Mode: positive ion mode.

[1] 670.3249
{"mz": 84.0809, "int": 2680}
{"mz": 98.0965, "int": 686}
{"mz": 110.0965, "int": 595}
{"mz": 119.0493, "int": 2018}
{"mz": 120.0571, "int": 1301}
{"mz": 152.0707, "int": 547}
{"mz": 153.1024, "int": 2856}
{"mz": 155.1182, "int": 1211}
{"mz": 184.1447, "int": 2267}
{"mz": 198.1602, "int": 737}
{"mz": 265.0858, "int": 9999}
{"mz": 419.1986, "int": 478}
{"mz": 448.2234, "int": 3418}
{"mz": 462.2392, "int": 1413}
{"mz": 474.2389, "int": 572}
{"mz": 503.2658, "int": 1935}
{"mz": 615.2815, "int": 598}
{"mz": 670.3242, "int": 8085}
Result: Small ions: 155.1182 C8H15N2O+, 153.1024 C8H13N2O+, 110.0965 C7H12N+, 98.0965 C6H12N+, 84.0809 C5H10N+. Possible markers: 84.0809 (lysine or pipecolate immonium). Eluted at 192 s.

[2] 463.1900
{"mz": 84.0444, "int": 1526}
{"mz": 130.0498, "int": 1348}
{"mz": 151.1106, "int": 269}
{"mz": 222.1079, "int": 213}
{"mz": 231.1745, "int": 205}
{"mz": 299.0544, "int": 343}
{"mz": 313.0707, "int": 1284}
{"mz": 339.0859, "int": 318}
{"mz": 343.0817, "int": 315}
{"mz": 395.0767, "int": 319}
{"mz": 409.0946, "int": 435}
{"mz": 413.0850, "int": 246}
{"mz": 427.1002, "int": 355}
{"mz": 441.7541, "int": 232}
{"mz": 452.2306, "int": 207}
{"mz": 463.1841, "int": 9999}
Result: Small ions: 130.0498 C5H8NO3+, 84.0444 C4H6NO+. Possible markers: 84.0444 (glutamate or glutamine fragment). Ranked ion formulas (unconfirmed): C23H31N2O6S+ (score 0.14, explains 51%). Eluted at 193 s.

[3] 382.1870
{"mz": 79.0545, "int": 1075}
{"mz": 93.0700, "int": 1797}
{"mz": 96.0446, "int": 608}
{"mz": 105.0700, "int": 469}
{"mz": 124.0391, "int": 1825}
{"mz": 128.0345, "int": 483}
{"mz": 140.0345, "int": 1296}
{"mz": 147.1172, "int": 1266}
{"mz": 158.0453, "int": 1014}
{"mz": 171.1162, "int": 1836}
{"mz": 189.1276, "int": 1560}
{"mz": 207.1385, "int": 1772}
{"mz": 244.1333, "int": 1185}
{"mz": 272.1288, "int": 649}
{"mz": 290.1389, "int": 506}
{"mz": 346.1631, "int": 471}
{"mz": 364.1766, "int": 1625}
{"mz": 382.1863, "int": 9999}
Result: Mass differences fit H2O to 364.1766. Tentative composition C19H28NO7+. Eluted at 193 s.

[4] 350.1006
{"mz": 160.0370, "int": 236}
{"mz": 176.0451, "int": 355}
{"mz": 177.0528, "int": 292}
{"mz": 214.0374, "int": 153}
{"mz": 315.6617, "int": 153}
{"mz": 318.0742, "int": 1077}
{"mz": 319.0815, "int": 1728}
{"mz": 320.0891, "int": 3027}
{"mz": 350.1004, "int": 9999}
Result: Mass differences fit CH2O to 320.0891, CH4O to 318.0742. Ranked ion formulas (unconfirmed): C18H15F3NO3+ (score 0.25, explains 88%). Eluted at 194 s.

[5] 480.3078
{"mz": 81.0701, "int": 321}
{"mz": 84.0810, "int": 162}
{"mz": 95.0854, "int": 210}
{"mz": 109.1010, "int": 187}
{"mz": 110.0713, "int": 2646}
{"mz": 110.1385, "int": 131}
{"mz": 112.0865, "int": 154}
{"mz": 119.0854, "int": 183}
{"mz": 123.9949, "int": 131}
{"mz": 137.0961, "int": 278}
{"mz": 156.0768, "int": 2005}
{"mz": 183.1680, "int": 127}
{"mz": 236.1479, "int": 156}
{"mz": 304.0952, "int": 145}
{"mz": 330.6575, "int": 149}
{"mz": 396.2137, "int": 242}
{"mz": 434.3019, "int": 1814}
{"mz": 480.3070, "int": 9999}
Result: Mass differences fit CH2O2 to 434.3019. Small ions: 156.0768 C6H10N3O2+, 137.0961 C9H13O+, 110.0713 C5H8N3+, 95.0854 C7H11+, 81.0701 C6H9+. Possible markers: 110.0713 (histidine immonium). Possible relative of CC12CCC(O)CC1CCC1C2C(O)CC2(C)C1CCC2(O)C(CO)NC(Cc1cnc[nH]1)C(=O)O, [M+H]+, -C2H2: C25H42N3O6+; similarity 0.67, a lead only. Eluted at 195 s.

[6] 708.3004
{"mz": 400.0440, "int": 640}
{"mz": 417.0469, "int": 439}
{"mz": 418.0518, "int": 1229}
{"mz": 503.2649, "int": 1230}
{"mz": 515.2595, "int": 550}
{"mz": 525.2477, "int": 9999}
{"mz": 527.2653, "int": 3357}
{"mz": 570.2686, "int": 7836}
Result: Ranked ion formulas (unconfirmed): C38H46NO12+ (score 0.26, explains 84%). Eluted at 196 s.

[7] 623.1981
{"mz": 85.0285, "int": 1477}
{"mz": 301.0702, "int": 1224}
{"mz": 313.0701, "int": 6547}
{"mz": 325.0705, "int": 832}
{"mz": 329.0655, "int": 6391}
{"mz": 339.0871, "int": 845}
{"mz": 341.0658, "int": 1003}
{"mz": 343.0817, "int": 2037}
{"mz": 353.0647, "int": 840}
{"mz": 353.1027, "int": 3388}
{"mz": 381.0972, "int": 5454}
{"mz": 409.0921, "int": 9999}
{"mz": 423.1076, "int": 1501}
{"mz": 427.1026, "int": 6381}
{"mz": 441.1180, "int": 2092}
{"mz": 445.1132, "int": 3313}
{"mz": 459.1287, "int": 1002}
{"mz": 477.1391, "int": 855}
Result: Likely formula C29H34O15 ([M+H]+, ion C29H35O15+). Eluted at 197 s.

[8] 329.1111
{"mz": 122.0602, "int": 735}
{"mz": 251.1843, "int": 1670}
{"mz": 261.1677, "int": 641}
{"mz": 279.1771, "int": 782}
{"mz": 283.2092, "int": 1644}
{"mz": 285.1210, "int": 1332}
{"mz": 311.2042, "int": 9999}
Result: Mass differences fit CO2 to 285.1210. Tentative composition C15H18N2NaO5+. This scan alone may not settle the call. Much of the strong signal is not assigned to this ion. Eluted at 198 s.

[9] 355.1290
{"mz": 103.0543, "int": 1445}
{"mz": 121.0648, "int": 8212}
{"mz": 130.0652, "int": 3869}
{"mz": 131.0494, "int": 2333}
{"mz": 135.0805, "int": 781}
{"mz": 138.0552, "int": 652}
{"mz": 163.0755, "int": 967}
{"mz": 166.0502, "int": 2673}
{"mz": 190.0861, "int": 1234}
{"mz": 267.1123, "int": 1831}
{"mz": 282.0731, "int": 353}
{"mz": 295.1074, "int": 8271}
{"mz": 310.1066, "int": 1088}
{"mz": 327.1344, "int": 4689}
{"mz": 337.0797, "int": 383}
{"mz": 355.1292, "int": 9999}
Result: Mass differences fit CO to 327.1344, CH3NO to 310.1066, C2H4O2 to 295.1074. Tentative composition C19H19N2O5+. Eluted at 198 s.

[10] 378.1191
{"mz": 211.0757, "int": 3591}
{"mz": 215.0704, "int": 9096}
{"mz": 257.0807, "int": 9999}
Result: Ranked ion formulas (unconfirmed): C18H20NO8+ (score 0.86, explains 97%). Top candidate: [M+NH4]+ of C18H16O8. Eluted at 201 s.

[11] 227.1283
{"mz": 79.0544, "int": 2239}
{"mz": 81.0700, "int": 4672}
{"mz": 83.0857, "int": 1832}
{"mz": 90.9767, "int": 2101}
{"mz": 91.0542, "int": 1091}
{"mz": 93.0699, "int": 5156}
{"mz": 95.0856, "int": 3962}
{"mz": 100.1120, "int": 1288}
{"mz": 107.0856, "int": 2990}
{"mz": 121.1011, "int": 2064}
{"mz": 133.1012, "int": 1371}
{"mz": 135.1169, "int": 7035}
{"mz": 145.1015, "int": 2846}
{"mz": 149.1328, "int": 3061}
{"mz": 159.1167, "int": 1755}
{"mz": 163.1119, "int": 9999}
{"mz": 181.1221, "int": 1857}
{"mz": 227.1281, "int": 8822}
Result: Mass differences fit CH2O2 to 181.1221, CH2O2 + H2O to 163.1119, C5H8O4 to 95.0856, C6H10O4 to 81.0700. Likely formula C12H18O4 ([M+H]+, ion C12H19O4+). Eluted at 202 s.

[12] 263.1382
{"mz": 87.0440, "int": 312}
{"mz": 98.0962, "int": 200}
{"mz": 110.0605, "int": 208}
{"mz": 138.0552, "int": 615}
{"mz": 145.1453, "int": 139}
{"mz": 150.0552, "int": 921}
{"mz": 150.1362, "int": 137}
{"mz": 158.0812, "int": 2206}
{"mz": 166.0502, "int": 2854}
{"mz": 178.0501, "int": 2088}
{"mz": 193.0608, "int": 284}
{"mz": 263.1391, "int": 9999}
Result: Small ions: 158.0812 C7H12NO3+, 138.0552 C7H8NO2+, 110.0605 C6H8NO+, 98.0962 C6H12N+, 87.0440 C4H7O2+. Ranked ion formulas (unconfirmed): C14H19N2O3+ (score 0.58, explains 92%). Eluted at 202 s.

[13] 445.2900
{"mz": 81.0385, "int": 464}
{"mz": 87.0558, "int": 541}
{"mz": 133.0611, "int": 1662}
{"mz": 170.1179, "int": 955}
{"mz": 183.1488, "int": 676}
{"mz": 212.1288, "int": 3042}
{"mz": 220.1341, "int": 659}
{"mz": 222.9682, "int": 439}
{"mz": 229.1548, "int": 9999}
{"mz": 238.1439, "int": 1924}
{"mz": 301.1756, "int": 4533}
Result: Small ions: 170.1179 C9H16NO2+, 87.0558 C3H7N2O+. Ranked ion formulas (unconfirmed): C22H41N2O7+ (score 0.40, explains 91%). Eluted at 203 s.

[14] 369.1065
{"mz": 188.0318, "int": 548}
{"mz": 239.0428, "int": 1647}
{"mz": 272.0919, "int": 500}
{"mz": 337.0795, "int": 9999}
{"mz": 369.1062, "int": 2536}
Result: Mass differences fit CH4O to 337.0795. Ranked ion formulas (unconfirmed): C17H16F3N2O4+ (score 0.19, explains 100%); C12H22N2O9P+ (score 0.10, explains 100%). Eluted at 204 s.

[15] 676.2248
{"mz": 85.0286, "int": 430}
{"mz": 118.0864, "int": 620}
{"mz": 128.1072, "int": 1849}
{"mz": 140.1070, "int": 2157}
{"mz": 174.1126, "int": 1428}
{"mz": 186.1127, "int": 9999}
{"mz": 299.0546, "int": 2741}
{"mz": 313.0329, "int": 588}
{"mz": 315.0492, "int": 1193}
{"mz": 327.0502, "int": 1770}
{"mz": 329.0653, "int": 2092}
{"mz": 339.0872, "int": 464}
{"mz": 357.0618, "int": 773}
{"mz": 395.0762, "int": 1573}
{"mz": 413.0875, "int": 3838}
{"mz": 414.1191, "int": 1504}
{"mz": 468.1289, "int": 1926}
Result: Tentative composition C32H38NO15+. Eluted at 207 s.

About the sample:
Sample origin: Zea mays
Mass spectrometer: Q-Exactive
Preparation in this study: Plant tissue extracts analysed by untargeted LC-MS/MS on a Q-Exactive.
Time: time point T4
Treatment: uninoculated control
Material: sprout
Study: Corn Time Laps II
Repository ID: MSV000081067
